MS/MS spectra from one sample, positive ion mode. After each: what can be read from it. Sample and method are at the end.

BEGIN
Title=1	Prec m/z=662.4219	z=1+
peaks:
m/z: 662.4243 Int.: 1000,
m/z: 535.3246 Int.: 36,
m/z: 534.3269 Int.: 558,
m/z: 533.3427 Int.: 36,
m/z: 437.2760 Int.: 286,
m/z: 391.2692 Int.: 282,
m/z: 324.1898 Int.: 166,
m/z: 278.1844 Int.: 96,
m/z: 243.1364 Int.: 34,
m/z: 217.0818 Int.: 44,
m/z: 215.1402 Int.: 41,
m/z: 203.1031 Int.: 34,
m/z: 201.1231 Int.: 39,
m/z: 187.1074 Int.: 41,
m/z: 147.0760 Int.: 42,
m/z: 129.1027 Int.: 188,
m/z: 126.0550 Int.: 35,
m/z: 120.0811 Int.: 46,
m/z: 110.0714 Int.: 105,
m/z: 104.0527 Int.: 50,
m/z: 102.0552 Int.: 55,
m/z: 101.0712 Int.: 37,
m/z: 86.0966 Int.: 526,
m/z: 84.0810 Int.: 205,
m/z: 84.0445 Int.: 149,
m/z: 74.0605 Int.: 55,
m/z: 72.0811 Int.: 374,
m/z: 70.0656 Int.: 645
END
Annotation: Ion formula probably C31H57N7NaO7+. Retention 153 s.

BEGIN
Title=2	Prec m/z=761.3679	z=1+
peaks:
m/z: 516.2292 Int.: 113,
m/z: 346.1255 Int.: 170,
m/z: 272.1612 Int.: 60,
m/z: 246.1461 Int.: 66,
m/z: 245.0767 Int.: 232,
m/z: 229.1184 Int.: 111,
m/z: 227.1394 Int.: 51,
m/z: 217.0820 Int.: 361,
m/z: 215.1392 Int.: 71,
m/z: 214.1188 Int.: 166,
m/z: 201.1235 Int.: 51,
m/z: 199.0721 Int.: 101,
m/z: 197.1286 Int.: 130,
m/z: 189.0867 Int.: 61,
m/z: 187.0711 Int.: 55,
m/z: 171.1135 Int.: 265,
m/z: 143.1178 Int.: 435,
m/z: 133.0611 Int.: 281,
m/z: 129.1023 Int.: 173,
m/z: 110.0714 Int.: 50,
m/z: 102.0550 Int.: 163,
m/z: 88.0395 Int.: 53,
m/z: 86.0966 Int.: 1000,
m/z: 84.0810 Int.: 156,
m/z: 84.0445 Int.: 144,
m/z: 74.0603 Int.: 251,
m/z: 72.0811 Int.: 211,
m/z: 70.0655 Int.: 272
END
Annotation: Ion C31H53N8O14+, likely [M+H]+ of C31H52N8O14; structure open. Retention 153 s.

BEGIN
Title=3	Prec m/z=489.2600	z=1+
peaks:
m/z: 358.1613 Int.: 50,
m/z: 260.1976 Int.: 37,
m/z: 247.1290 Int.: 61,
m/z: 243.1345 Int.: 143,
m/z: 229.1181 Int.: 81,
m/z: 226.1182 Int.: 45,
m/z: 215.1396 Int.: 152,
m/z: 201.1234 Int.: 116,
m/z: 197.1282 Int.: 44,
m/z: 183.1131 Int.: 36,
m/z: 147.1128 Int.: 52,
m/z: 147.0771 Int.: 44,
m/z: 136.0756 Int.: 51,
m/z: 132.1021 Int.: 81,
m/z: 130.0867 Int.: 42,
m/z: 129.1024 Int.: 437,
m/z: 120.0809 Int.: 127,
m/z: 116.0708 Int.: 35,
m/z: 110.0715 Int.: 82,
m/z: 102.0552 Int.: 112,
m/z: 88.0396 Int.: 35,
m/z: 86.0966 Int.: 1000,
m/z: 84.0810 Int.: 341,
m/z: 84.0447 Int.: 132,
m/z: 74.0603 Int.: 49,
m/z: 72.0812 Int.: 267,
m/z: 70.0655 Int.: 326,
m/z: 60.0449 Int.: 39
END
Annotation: Tentative formulas, best first: C26H37N2O7+ (score 0.62, explains 91%). By mass alone: 129.1024 C6H13N2O+, 120.0809 C8H10N+, 102.0552 C4H8NO2+, 86.0966 C5H12N+, 84.0810 C5H10N+, 84.0447 C4H6NO+, 72.0812 C4H10N+, 70.0655 C4H8N+. Commonly read as 86.0966 (leucine or isoleucine immonium), 84.0810 (lysine or pipecolate immonium), 70.0655 (proline immonium), though other structures fit. Retention 148 s.

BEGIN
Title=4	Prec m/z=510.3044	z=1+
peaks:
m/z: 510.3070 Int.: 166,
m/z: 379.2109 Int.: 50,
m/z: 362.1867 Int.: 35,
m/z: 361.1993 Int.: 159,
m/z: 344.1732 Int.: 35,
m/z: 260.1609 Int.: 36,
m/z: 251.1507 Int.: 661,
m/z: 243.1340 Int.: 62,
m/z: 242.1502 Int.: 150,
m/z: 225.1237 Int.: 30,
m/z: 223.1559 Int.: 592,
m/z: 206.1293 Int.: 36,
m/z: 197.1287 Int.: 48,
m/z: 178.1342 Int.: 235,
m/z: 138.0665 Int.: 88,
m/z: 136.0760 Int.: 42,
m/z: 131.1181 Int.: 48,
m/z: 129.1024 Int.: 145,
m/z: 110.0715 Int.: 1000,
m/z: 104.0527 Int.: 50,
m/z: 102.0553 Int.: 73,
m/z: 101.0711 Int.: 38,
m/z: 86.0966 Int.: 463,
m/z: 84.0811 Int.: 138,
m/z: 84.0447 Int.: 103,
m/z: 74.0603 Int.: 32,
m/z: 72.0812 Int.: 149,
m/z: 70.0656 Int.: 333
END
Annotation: Ion C23H40N7O6+, likely [M+H]+ of C23H39N7O6; structure open. Retention 148 s.

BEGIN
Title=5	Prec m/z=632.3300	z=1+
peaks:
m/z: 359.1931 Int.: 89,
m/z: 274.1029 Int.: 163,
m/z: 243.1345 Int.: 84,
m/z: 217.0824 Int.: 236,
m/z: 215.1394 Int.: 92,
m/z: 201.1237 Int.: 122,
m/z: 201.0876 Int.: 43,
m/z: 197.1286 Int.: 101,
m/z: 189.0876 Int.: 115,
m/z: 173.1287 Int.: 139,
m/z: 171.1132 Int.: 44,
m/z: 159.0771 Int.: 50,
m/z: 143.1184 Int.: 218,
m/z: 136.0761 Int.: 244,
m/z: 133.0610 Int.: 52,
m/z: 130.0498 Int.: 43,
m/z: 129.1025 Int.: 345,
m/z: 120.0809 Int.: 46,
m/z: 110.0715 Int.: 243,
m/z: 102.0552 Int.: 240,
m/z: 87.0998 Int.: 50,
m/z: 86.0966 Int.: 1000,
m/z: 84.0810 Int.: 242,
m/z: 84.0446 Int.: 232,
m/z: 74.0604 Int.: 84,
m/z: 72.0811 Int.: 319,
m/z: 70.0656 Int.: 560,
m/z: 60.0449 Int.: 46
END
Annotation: By mass alone: 136.0761 C8H10NO+, 129.1025 C6H13N2O+, 110.0715 C5H8N3+, 102.0552 C4H8NO2+, 86.0966 C5H12N+, 84.0810 C5H10N+, 72.0811 C4H10N+, 70.0656 C4H8N+. Commonly read as 136.0761 (tyrosine immonium), 110.0715 (histidine immonium), 86.0966 (leucine or isoleucine immonium), though other structures fit. Retention 152 s.

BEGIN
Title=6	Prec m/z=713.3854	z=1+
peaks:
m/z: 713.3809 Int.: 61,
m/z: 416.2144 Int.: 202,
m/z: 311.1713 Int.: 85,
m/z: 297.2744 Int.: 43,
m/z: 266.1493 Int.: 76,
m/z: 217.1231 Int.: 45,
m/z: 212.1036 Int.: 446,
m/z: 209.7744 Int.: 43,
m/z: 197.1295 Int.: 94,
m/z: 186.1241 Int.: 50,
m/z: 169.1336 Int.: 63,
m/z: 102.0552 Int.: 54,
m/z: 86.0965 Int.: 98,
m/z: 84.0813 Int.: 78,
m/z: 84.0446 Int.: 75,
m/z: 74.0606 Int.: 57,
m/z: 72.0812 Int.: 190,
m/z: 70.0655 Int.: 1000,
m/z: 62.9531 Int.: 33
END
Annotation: Fragment formulas: 212.1036 C9H14N3O3+, 86.0965 C5H12N+, 72.0812 C4H10N+, 70.0655 C4H8N+. Ion formula probably C31H53N8O11+. Retention 138 s.

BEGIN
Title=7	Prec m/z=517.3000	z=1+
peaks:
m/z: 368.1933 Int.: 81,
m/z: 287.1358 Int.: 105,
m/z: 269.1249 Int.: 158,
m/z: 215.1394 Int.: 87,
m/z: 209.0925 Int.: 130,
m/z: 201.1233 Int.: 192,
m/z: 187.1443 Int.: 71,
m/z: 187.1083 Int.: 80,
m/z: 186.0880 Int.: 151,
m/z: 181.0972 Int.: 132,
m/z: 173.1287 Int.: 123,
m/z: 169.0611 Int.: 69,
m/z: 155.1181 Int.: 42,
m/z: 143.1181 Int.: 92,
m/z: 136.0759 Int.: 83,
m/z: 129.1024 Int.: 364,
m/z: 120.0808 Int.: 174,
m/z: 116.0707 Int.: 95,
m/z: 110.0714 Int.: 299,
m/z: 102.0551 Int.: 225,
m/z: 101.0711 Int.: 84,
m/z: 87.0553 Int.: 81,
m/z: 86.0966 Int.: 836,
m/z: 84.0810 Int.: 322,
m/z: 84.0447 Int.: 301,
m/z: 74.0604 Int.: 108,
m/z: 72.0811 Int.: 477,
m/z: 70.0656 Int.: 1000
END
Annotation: Ion C22H41N6O8+, likely [M+H]+ of C22H40N6O8; structure open. A better scan would help confirm this. Retention 140 s.

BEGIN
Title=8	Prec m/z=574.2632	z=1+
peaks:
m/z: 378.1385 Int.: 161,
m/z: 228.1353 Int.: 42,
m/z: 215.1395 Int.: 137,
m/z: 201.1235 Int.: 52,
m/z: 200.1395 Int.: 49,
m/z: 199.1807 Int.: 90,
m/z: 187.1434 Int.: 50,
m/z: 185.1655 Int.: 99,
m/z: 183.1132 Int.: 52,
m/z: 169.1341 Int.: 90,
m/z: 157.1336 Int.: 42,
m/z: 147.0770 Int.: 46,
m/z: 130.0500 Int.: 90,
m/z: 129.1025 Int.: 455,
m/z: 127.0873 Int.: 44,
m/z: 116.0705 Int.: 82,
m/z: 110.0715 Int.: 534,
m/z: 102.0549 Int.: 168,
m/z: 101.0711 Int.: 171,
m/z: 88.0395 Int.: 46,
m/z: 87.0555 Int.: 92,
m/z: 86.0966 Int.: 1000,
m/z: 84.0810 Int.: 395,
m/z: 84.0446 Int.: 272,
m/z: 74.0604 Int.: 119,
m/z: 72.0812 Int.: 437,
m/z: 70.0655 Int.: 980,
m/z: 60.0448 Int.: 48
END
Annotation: By mass alone: 129.1025 C6H13N2O+, 110.0715 C5H8N3+, 101.0711 C4H9N2O+, 86.0966 C5H12N+, 84.0810 C5H10N+, 84.0446 C4H6NO+, 72.0812 C4H10N+, 70.0655 C4H8N+. Commonly read as 110.0715 (histidine immonium), 86.0966 (leucine or isoleucine immonium), 84.0810 (lysine or pipecolate immonium), though other structures fit. Retention 141 s.

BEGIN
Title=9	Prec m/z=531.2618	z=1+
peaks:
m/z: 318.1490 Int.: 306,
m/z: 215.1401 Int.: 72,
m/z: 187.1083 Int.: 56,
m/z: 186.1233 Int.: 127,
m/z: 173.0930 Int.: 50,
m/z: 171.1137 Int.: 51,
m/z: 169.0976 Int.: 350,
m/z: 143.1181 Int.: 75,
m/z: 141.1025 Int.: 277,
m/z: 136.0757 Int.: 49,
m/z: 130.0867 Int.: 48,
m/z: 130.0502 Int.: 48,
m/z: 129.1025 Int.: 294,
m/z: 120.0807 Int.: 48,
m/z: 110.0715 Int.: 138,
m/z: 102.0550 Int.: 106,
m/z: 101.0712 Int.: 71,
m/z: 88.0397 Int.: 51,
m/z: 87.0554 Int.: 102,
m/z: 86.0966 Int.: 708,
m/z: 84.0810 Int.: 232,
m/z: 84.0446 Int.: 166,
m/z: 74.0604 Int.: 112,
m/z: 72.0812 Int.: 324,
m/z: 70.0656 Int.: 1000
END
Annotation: Ion formula probably C22H39N6O7S+. Retention 142 s.
Ranked candidates for C22H38N6O7S [M+H]+: CSCCC(NC(=O)C(C)NC(=O)C1CCCN1C(=O)C(NC(=O)C(N)CC(N)=O)C(C)C)C(=O)O (in silico): 0.17; something else: 0.83

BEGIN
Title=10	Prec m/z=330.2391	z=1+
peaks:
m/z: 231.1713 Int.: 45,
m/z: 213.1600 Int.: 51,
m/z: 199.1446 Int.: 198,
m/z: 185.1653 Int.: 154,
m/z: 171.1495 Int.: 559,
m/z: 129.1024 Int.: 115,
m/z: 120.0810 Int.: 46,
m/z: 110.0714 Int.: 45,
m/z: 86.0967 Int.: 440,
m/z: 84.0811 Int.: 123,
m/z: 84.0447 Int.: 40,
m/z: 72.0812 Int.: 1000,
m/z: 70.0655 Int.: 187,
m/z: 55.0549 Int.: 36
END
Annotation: Main product ions: 199.1446 C10H19N2O2+, 185.1653 C10H21N2O+, 171.1495 C9H19N2O+, 86.0967 C5H12N+, 72.0812 C4H10N+, 70.0655 C4H8N+. Ion C16H32N3O4+, likely [M+H]+ of C16H31N3O4; structure open. Retention 150 s.
Ranked candidates for C16H31N3O4 [M+H]+: Val-Val-Leu, CC(C)CC(NC(=O)C(NC(=O)C(N)C(C)C)C(C)C)C(=O)O: 0.29; Val-Val-Ile, CCC(C)C(NC(=O)C(NC(=O)C(N)C(C)C)C(C)C)C(=O)O: 0.18; something else: 0.53

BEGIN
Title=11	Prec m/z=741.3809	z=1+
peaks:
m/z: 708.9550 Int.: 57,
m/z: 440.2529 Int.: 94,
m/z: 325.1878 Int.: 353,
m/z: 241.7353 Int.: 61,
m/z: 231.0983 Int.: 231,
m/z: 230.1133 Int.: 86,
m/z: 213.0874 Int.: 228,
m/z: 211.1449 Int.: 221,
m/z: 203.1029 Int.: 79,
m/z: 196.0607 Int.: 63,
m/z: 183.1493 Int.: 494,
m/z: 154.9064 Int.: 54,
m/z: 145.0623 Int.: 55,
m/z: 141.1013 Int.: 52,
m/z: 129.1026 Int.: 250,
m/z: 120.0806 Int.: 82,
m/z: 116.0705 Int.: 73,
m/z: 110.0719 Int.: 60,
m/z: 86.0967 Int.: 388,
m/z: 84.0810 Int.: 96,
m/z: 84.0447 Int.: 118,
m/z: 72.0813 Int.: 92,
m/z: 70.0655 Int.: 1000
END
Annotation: Ion formula probably C32H53N8O12+. Retention 146 s.
Ranked candidates for C32H52N8O12 [M+H]+: CC(C)CC(NC(=O)C1CCCN1C(=O)C(C)NC(=O)C(CCC(=O)O)NC(=O)C(N)C(C)O)C(=O)NC(CC(N)=O)C(=O)N1CCCC1C(=O)O (in silico): 0.12; something else: 0.88

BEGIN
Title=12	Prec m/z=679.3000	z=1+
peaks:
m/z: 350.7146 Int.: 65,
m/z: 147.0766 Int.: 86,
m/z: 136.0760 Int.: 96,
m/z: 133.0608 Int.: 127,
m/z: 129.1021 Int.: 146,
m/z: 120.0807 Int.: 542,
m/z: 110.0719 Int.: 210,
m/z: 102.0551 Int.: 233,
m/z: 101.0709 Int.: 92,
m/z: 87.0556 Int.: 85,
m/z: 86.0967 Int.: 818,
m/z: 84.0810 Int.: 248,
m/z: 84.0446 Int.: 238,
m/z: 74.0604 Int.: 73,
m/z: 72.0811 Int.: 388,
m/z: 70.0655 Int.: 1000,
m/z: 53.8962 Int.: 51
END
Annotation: By mass alone: 136.0760 C8H10NO+, 120.0807 C8H10N+, 102.0551 C4H8NO2+, 86.0967 C5H12N+, 84.0810 C5H10N+, 84.0446 C4H6NO+, 72.0811 C4H10N+, 70.0655 C4H8N+. Commonly read as 120.0807 (phenylalanine immonium), 86.0967 (leucine or isoleucine immonium), 84.0810 (lysine or pipecolate immonium), though other structures fit. Retention 147 s.

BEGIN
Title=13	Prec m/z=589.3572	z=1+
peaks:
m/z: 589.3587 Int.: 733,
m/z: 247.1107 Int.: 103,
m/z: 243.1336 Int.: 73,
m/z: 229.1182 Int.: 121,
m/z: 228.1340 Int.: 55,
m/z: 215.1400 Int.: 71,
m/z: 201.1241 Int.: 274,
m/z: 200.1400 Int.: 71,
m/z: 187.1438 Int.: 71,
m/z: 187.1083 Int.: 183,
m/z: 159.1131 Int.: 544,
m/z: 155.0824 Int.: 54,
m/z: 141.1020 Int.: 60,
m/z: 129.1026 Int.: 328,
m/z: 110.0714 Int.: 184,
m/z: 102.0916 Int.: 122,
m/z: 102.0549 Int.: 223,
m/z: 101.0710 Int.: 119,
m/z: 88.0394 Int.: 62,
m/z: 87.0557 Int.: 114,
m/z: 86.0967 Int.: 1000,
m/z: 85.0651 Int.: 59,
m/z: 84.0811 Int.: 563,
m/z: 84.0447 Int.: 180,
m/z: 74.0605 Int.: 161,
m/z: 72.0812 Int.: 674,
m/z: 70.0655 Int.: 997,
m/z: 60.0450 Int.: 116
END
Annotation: By mass alone: 159.1131 C7H15N2O2+, 129.1026 C6H13N2O+, 110.0714 C5H8N3+, 102.0549 C4H8NO2+, 86.0967 C5H12N+, 84.0811 C5H10N+, 72.0812 C4H10N+, 70.0655 C4H8N+. Commonly read as 110.0714 (histidine immonium), 86.0967 (leucine or isoleucine immonium), 84.0811 (lysine or pipecolate immonium), though other structures fit. Retention 137 s.

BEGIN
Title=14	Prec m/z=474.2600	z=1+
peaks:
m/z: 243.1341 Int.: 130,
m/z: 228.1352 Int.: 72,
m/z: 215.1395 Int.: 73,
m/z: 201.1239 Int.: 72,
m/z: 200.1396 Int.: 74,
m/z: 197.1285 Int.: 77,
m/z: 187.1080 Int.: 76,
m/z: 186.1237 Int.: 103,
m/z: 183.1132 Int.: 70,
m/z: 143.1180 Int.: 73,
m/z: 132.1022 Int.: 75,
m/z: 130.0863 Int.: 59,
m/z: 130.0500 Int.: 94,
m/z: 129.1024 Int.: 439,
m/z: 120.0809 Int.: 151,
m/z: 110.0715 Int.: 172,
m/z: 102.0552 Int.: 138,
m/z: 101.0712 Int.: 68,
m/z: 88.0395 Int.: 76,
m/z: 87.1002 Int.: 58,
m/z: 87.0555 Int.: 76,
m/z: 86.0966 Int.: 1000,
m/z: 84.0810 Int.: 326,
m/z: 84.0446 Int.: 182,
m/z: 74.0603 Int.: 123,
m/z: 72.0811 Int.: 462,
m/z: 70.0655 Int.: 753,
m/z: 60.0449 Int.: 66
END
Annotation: Tentative formulas, best first: C25H36N3O6+ (score 0.44, explains 100%). By mass alone: 129.1024 C6H13N2O+, 120.0809 C8H10N+, 110.0715 C5H8N3+, 86.0966 C5H12N+, 84.0810 C5H10N+, 84.0446 C4H6NO+, 72.0811 C4H10N+, 70.0655 C4H8N+. Commonly read as 120.0809 (phenylalanine immonium), 110.0715 (histidine immonium), 86.0966 (leucine or isoleucine immonium), though other structures fit. Retention 152 s.

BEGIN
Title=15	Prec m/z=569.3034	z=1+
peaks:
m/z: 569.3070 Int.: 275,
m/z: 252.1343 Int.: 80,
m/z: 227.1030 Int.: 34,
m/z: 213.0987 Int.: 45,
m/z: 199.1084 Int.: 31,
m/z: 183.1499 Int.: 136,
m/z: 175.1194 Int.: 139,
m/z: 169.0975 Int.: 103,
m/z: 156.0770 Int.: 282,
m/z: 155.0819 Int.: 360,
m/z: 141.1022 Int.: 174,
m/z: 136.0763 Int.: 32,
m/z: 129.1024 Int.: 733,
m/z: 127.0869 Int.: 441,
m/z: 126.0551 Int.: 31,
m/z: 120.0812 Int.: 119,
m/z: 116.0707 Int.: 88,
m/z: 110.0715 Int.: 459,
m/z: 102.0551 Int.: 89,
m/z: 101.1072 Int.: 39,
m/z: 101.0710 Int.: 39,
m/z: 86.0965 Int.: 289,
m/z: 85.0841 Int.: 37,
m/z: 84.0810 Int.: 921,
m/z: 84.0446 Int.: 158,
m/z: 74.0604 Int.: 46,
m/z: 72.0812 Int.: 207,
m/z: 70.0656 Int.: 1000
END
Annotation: Ion formula C24H41N8O8+; adduct and structure open. A better scan would help confirm this. Retention 137 s.

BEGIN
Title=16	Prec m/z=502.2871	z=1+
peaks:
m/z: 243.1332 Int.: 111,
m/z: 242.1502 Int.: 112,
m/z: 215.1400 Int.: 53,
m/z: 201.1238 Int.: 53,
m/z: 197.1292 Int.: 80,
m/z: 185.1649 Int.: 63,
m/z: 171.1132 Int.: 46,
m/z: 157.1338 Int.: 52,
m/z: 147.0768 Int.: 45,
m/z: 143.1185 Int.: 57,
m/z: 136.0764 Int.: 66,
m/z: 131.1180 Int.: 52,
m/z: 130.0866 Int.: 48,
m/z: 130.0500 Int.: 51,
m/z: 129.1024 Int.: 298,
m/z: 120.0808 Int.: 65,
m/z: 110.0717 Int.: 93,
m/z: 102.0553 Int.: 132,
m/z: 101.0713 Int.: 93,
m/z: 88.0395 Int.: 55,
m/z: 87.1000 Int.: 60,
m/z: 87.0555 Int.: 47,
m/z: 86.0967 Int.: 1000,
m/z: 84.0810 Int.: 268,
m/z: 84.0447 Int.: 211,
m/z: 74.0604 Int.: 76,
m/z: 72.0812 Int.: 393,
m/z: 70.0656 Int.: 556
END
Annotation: Ion formula probably C22H40N5O8+. Retention 147 s.

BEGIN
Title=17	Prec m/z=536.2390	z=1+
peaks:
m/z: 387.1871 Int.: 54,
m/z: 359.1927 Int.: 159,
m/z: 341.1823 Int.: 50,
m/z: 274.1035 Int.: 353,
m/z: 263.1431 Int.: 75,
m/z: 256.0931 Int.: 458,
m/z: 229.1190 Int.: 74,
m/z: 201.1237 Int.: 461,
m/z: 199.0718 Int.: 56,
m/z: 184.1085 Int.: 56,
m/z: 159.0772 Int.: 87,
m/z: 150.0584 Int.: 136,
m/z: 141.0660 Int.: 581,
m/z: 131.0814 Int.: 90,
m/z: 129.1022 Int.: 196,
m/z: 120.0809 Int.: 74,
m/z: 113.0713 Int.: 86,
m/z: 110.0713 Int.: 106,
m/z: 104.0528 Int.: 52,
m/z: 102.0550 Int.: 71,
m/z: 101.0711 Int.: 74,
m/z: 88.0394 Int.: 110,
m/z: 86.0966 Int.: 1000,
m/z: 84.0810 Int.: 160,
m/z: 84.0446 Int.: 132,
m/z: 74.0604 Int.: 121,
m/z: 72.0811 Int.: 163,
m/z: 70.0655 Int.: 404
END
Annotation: Ion C21H38N5O9S+, likely [M+H]+ of C21H37N5O9S; structure open. Retention 140 s.
Ranked candidates for C21H37N5O9S [M+H]+: CCC(C)C(NC(=O)C(CC(=O)O)NC(=O)C(NC(=O)CN)C(C)O)C(=O)NC(CCSC)C(=O)O (in silico): 0.16; something else: 0.84

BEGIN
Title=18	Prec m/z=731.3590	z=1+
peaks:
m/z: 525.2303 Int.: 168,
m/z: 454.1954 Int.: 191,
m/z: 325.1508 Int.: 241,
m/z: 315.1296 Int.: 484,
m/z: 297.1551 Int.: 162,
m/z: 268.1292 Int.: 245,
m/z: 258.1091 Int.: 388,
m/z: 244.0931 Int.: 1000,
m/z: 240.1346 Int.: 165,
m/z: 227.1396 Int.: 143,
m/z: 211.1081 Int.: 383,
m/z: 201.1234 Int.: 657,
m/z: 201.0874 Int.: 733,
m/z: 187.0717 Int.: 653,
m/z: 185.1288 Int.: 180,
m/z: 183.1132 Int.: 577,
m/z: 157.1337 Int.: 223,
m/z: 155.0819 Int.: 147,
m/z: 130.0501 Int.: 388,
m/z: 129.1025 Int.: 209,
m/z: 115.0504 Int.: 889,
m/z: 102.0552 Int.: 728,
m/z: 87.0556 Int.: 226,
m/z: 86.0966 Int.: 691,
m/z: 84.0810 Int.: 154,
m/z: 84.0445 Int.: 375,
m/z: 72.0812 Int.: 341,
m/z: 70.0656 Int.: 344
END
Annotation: Ion C30H51N8O13+, likely [M+H]+ of C30H50N8O13; structure open. Class: Polypeptides. Retention 135 s.

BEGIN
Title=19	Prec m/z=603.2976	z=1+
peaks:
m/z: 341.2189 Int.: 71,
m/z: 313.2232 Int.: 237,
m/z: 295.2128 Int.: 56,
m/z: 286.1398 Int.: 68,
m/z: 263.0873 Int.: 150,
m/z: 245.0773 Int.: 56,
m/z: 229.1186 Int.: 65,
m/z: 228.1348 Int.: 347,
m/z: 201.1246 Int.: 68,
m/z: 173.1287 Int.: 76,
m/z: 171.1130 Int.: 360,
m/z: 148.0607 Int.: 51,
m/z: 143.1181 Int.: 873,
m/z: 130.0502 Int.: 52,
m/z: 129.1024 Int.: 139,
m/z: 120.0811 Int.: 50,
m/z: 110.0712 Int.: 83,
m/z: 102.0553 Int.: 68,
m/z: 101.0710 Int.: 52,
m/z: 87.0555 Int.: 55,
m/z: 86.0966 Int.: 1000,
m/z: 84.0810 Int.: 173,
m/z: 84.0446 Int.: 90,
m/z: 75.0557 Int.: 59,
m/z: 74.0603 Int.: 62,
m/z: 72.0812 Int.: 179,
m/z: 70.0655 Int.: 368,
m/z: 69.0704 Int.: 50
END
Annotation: Ion formula probably C25H43N6O11+. Retention 155 s.

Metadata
Species: Mus musculus
Instrument: Q Exactive
This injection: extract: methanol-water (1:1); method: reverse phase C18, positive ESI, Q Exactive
Data set: ABX 3D Mouse Plates 1-16
